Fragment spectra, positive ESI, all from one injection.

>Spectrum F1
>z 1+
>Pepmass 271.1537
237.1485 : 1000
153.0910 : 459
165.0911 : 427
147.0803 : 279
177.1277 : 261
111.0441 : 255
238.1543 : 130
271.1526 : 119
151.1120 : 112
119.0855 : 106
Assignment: Likely formula C14H22O5 ([M+H]+, ion C14H23O5+). tR 2.7 min.
Annotated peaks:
111.0441 = C6H7O2+
119.0855 = C9H11+
147.0803 = C10H11O+
151.1120 = C10H15O+
153.0910 = C9H13O2+
165.0911 = C10H13O2+
177.1277 = C12H17O+ (C2H6O4 lost)
271.1526 = C14H23O5+ precursor

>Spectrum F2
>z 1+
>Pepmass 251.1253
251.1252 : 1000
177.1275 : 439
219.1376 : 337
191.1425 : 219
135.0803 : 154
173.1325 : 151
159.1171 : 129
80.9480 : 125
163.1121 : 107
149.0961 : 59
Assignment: Ion formula probably C12H20NaO4+. tR 2.8 min.
Annotated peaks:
135.0803 = C9H11O+
149.0961 = C10H13O+
159.1171 = C12H15+ (H5NaO4 lost)
163.1121 = C11H15O+ (CH5NaO3 lost)
177.1275 = C12H17O+ (H3NaO3 lost)
251.1252 = C12H20NaO4+ precursor

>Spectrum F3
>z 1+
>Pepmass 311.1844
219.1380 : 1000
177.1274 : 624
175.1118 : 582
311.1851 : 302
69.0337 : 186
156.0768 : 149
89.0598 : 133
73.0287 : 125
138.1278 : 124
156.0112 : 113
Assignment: Ion formula probably C17H27O5+. tR 3.0 min.
Chance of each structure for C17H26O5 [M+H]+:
COC(=O)CC1C(=O)CCC2C(C)(C(=O)OC)CCCC12C 0.21
COC(=O)CC1CCCC2C(C)(C(=O)OC)C(=O)CCC12C 0.12
something else 0.67
Annotated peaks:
69.0337 = C4H5O+
73.0287 = C3H5O2+
175.1118 = C12H15O+
177.1274 = C12H17O+
219.1380 = C14H19O2+ (C3H8O3 lost)
311.1851 = C17H27O5+ precursor

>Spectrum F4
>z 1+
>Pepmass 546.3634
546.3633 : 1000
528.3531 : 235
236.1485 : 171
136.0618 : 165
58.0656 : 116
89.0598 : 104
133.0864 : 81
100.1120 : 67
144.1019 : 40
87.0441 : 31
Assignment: Precursor loses H2O to 528.3531. Fragments with one fitting formula: 133.0864 C6H13O3+, 100.1120 C6H14N+, 89.0598 C4H9O2+, 87.0441 C4H7O2+, 58.0656 C3H8N+. Commonly read as 133.0864 (polyethylene glycol unit), 89.0598 (polyethylene glycol unit), though other structures fit. No formula scored well. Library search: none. tR 2.9 min.

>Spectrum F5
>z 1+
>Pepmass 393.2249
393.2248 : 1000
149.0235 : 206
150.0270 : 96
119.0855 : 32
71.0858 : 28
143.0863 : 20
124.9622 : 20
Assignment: Likely formula C22H32O6 ([M+H]+, ion C22H33O6+). tR 2.9 min.
Annotated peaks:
71.0858 = C5H11+
119.0855 = C9H11+
143.0863 = C11H11+
149.0235 = C8H5O3+
393.2248 = C22H33O6+ precursor

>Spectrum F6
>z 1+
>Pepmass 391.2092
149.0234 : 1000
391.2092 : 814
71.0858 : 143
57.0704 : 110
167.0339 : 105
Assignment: Likely formula C20H32O6 ([M+Na]+, ion C20H32NaO6+). A better scan would help confirm this. tR 2.9 min.
Annotated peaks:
57.0704 = C4H9+
71.0858 = C5H11+
149.0234 = C8H5O3+
167.0339 = C8H7O4+
391.2092 = C20H32NaO6+ precursor

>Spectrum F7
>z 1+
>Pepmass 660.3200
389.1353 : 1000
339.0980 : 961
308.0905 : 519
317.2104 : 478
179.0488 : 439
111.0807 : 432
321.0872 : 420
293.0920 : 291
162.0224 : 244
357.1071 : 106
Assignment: No formula scored well. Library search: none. tR 2.9 min.

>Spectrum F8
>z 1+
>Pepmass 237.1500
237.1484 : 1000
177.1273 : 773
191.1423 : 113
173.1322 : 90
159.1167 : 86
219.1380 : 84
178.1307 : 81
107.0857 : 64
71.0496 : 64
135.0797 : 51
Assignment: Likely formula C14H20O3 ([M+H]+, ion C14H21O3+). tR 2.7 min.
Annotated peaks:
71.0496 = C4H7O+
107.0857 = C8H11+
135.0797 = C9H11O+
159.1167 = C12H15+ (C2H6O3 lost)
173.1322 = C13H17+ (CH2O2 + H2O lost)
177.1273 = C12H17O+ (C2H4O2 lost)
191.1423 = C13H19O+ (CH2O2 lost)
219.1380 = C14H19O2+ (H2O lost)
237.1484 = C14H21O3+ precursor

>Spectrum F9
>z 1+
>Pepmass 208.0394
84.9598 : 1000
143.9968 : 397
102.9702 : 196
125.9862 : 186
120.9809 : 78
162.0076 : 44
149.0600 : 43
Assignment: Reads as calcium adduct ion (CaC7H10N3O2+). tR 2.7 min.

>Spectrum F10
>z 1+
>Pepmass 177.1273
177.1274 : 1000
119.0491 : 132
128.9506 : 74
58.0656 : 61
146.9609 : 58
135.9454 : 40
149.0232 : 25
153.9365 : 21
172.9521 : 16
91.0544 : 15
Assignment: Composition C12H17O+; not identified further. tR 2.8 min.

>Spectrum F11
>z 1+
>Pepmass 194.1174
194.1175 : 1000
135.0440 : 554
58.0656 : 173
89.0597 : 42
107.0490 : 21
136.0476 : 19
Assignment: Likely formula C11H16NO2 ([M]+, ion C11H16NO2+). tR 2.9 min.
Chance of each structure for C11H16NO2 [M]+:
(4-carboxyphenyl)methyl-trimethylazanium, C[N+](C)(C)Cc1ccc(C(=O)O)cc1 0.57
(3-carboxyphenyl)methyl-trimethylazanium, C[N+](C)(C)Cc1cccc(C(=O)O)c1 0.06
something else 0.37
Annotated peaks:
58.0656 = C3H8N+
135.0440 = C8H7O2+ (C3H9N lost)
194.1175 = C11H16NO2+ precursor

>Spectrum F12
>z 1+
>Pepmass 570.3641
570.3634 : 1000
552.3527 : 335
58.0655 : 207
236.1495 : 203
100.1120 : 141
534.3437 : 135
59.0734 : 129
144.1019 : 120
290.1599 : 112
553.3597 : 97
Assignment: Likely formula C30H51NO9 ([M+H]+, ion C30H52NO9+). tR 2.9 min.
Annotated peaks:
58.0655 = C3H8N+
100.1120 = C6H14N+
144.1019 = C7H14NO2+
236.1495 = C10H22NO5+
290.1599 = C13H24NO6+
534.3437 = C30H48NO7+ (2 H2O lost)
552.3527 = C30H50NO8+ (H2O lost)
553.3597 = C30H51NO8+•
570.3634 = C30H52NO9+ precursor

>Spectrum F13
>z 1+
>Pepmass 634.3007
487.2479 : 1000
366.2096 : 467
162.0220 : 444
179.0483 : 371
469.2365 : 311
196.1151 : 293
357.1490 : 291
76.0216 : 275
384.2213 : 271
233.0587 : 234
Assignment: Likely formula C28H47N3O11S ([M+H]+, ion C28H48N3O11S+). Class: Carboxylic acids and derivatives. tR 2.8 min.
Annotated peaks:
76.0216 = C2H6NS+
162.0220 = C5H8NO3S+
196.1151 = C11H18NS+
366.2096 = C20H32NO3S+
487.2479 = C23H39N2O7S+

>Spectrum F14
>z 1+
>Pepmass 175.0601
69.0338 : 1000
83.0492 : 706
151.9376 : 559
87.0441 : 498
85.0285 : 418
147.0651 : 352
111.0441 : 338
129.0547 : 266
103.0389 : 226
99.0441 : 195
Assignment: Likely formula C7H10O5 ([M+H]+, ion C7H11O5+). tR 2.8 min.
Chance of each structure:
O=COC1COC2C(O)COC12 as [M+H]+ 0.41
[2-(3,4-dihydroxyoxolan-2-yl)-2-hydroxyethyl] formate, O=COCC(O)C1OCC(O)C1O as [M+H-H2O]+ 0.06
3,5,10,11-tetraoxatricyclo[6.2.1.02,6]undecan-7-ol, OC1C2COC(O2)C2OCOC12 as [M+H]+ 0.06
something else 0.47
Annotated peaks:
69.0338 = C4H5O+
83.0492 = C5H7O+ (C2H4O4 lost)
85.0285 = C4H5O2+ (C3H6O3 lost)
87.0441 = C4H7O2+ (C3H4O3 lost)
99.0441 = C5H7O2+ (C2H4O3 lost)
103.0389 = C4H7O3+ (C3H4O2 lost)
111.0441 = C6H7O2+ (CH2O2 + H2O lost)
129.0547 = C6H9O3+ (CH2O2 lost)
147.0651 = C6H11O4+ (CO lost)

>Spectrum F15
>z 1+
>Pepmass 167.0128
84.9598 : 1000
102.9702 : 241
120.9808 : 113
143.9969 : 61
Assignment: Likely inorganic or metal-containing ion. tR 2.9 min.

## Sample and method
Source given for the study: environmental samples
Instrument: Q Exactive
Preparation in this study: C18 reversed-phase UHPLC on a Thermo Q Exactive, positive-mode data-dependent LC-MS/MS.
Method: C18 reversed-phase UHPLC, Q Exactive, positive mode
Data set: EMP 500 Metabolomics
